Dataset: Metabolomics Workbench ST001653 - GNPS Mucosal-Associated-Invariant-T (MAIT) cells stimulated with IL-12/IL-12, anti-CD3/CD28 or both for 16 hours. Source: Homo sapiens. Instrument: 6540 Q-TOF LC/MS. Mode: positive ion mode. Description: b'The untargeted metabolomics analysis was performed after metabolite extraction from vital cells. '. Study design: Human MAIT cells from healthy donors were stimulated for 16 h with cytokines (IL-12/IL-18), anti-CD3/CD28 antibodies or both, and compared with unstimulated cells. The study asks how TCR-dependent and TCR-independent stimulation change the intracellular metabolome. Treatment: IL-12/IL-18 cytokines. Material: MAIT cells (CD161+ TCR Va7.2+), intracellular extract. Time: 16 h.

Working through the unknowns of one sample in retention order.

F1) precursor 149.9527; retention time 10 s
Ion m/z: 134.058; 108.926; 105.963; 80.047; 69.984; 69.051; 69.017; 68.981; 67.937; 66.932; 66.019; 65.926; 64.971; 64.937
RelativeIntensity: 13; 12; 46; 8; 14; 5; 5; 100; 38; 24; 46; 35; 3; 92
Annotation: Likely inorganic or metal-containing ion.

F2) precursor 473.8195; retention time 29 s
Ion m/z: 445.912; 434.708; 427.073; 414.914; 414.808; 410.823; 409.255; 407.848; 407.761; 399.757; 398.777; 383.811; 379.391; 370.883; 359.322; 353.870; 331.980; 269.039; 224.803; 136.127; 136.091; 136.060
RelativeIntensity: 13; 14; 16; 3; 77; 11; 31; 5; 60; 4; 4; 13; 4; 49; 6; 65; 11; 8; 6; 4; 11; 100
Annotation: Likely inorganic or metal-containing ion.

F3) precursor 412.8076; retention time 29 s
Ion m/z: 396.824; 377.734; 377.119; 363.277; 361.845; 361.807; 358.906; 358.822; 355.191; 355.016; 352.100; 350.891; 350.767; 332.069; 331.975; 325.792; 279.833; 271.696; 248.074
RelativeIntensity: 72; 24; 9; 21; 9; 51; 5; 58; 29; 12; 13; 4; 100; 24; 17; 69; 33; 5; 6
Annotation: Likely inorganic or metal-containing ion.
